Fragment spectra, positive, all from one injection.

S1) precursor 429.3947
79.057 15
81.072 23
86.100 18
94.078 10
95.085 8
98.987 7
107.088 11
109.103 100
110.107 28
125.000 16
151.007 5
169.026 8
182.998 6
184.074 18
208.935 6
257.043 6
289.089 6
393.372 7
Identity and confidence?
Best ion formula, uncertain: C26H53O4+. Some main peaks are unassigned, so the spectrum may be mixed. It comes off at 4.7 min.

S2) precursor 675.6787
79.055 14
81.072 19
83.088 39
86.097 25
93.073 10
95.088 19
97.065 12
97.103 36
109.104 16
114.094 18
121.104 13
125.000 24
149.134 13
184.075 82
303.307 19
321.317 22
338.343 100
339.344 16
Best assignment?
The ion at 338.343 would be the monomer if this is a proton-bound dimer. Fragments with one fitting formula: 86.097 C5H12N+, 79.055 C6H7+. Formula: undetermined. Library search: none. It comes off at 4.8 min.

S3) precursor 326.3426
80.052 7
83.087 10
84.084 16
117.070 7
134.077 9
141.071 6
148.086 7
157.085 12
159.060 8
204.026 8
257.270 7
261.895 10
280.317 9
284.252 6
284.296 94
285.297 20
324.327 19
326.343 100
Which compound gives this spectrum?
Neutral losses: C3H6 to 284.296. Best ion formula, uncertain: C21H44NO+. It comes off at 4.8 min.

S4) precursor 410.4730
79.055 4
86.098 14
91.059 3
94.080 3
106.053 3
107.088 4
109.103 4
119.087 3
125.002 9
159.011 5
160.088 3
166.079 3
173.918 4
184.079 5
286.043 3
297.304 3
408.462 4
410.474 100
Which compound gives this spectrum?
Best ion formula, uncertain: C28H60N+. It comes off at 4.8 min.

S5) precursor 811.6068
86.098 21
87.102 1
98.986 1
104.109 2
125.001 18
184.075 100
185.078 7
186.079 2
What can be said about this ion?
Likely the lipid PC 38:4 (C46H84NO8P, [M+H]+). What was isolated is the M+1 isotope of that ion. It comes off at 5.0 min.

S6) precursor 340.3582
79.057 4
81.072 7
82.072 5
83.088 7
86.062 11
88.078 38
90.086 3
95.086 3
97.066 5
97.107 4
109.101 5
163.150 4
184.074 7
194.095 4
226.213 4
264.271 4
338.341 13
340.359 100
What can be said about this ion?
Best ion formula, uncertain: C22H46NO+. A better scan would help confirm this. It comes off at 5.1 min.

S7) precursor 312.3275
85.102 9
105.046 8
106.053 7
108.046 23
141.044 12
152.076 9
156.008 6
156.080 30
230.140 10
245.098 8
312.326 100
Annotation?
Best ion formula, uncertain: C20H42NO+. A better scan would help confirm this. It comes off at 5.2 min.

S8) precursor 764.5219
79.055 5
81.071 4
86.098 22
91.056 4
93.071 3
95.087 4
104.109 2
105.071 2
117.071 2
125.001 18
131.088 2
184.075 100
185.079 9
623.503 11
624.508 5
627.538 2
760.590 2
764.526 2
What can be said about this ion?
Neutral losses: C2H8NO4P to 623.503. Best ion formula, uncertain: C43H75NO8P+. It comes off at 5.4 min.

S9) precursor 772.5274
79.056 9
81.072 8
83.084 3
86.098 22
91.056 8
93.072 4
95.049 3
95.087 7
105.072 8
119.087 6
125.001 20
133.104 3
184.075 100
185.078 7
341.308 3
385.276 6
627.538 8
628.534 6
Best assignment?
Fragments with one fitting formula: 119.087 C9H11+, 79.056 C6H7+. Formula: undetermined. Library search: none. It comes off at 5.4 min.

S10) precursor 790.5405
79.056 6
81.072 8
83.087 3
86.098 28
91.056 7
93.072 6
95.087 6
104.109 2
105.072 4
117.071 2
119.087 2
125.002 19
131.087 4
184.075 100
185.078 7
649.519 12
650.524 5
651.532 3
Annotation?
Neutral losses: C2H8NO4P to 649.519. Best ion formula, uncertain: C45H77NO8P+. It comes off at 5.5 min.

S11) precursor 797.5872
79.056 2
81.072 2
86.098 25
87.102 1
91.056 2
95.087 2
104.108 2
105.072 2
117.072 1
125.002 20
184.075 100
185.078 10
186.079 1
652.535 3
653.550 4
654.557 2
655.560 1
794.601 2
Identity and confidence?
Best ion formula, uncertain: C45H83NO8P+. It comes off at 5.8 min.

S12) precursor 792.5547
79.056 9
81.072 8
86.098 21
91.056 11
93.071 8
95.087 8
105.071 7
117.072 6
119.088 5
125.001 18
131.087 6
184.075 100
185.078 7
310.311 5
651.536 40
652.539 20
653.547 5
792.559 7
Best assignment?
Neutral losses: C2H8NO4P to 651.536. The ion is C45H79NO8P+. A better scan would help confirm this. It comes off at 6.0 min.

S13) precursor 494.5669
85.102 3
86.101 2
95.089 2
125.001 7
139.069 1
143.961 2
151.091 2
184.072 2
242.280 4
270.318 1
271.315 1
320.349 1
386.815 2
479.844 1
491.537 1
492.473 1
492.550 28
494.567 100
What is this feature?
Fragment formulas: 270.318 C18H40N+, 85.102 C6H13+. Best ion formula, uncertain: C34H72N+. It comes off at 6.1 min.

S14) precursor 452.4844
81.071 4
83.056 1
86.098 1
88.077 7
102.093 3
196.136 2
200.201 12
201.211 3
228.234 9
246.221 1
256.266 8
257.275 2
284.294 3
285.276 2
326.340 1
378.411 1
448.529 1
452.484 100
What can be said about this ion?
Assigned ions: 256.266 C16H34NO+, 228.234 C14H30NO+, 200.201 C12H26NO+, 88.077 C4H10NO+. C30H62NO+; most likely C30H61NO as [M+H]+. No structure assigned. It comes off at 6.5 min.
Chance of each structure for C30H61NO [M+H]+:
N-octadecyldodecanamide, CCCCCCCCCCCCCCCCCCNC(=O)CCCCCCCCCCC (0.30)
N-tetradecylhexadecanamide, CCCCCCCCCCCCCCCC(=O)NCCCCCCCCCCCCCC (0.23)
N-hexadecyltetradecanamide, CCCCCCCCCCCCCCCCNC(=O)CCCCCCCCCCCCC (0.09)
N-dodecyloctadecanamide, CCCCCCCCCCCCCCCCCC(=O)NCCCCCCCCCCCC (0.08)
not listed (0.30)

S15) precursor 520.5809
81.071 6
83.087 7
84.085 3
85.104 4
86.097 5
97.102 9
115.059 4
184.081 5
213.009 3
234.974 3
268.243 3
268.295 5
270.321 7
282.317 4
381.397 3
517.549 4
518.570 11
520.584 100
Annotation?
Fragments with one fitting formula: 97.102 C7H13+, 83.087 C6H11+, 81.071 C6H9+. Candidate ion formulas, none certain: C36H74N+ (41% of fragment height). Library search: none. It comes off at 6.5 min.

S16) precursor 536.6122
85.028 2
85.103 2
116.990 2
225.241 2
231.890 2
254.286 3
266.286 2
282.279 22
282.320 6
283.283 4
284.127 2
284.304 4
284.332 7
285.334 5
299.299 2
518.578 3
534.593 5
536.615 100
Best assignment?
Best ion formula, uncertain: C37H78N+. A better scan would help confirm this. It comes off at 6.8 min.

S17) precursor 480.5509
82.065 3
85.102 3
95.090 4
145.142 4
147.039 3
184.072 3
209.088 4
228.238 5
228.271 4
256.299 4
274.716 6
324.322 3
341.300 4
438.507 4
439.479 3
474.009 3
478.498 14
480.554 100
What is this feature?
Neutral losses: C3H6 to 438.507. Best ion formula, uncertain: C33H70N+. A better scan would help confirm this. It comes off at 6.8 min.

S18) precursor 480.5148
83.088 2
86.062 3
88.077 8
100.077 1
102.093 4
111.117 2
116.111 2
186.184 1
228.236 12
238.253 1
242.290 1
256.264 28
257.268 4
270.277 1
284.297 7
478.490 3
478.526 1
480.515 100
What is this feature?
Best ion formula, uncertain: C32H66NO+. A better scan would help confirm this. It comes off at 6.9 min.
Chance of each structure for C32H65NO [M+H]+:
N-hexadecylhexadecanamide, CCCCCCCCCCCCCCCCNC(=O)CCCCCCCCCCCCCCC (0.25)
not listed (0.75)

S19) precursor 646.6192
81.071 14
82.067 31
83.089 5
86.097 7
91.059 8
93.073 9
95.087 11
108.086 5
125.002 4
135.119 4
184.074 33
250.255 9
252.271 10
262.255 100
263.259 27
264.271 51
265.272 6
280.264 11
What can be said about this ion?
Fragments with one fitting formula: 95.087 C7H11+, 86.097 C5H12N+. Formula: undetermined. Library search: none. It comes off at 6.9 min.

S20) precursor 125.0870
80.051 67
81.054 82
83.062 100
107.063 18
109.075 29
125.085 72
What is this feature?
Formula: undetermined. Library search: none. It comes off at 6.9 min.

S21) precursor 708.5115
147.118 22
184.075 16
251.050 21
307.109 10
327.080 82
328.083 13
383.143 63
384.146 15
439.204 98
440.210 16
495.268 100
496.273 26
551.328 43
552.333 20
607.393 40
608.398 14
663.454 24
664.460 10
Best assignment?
Neutral losses: C2H7N to 663.454. Fragments with one fitting formula: 147.118 C11H15+. Formula: undetermined. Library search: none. It comes off at 6.9 min.

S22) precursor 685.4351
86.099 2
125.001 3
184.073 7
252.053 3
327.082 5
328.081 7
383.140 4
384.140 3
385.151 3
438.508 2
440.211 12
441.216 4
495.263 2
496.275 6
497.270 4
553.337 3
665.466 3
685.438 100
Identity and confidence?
Formula: undetermined. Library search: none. It comes off at 6.9 min.

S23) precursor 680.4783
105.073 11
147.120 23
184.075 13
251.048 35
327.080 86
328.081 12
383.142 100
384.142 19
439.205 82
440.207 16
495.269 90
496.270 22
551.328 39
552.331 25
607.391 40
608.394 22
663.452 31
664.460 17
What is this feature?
Neutral losses: NH3 to 663.452. Likely Tris(2,4-di-tert-butylphenyl)phosphate, CC(C)(C)c1ccc(OP(=O)(Oc2ccc(C(C)(C)C)cc2C(C)(C)C)Oc2ccc(C(C)(C)C)cc2C(C)(C)C)c(C(C)(C)C)c1 (C42H63O4P, [M+NH4]+). It comes off at 7.0 min.
Chance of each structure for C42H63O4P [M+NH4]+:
Tris(2,4-di-tert-butylphenyl)phosphate, CC(C)(C)c1ccc(OP(=O)(Oc2ccc(C(C)(C)C)cc2C(C)(C)C)Oc2ccc(C(C)(C)C)cc2C(C)(C)C)c(C(C)(C)C)c1 (0.71)
not listed (0.29)

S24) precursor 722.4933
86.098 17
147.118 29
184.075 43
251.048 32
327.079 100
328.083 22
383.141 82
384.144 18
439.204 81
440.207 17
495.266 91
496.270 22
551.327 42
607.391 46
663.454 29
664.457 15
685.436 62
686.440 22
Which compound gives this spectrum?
Best ion formula, uncertain: C37H73NO10P+. A better scan would help confirm this. It comes off at 7.0 min.

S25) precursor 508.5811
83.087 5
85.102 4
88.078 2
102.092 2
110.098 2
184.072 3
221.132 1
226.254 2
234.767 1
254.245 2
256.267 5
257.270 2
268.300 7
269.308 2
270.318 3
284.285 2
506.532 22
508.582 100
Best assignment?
Fragments with one fitting formula: 85.102 C6H13+, 83.087 C6H11+. Formula: undetermined. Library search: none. It comes off at 7.2 min.

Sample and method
Species: Mus musculus
Acquired on: maXis
Study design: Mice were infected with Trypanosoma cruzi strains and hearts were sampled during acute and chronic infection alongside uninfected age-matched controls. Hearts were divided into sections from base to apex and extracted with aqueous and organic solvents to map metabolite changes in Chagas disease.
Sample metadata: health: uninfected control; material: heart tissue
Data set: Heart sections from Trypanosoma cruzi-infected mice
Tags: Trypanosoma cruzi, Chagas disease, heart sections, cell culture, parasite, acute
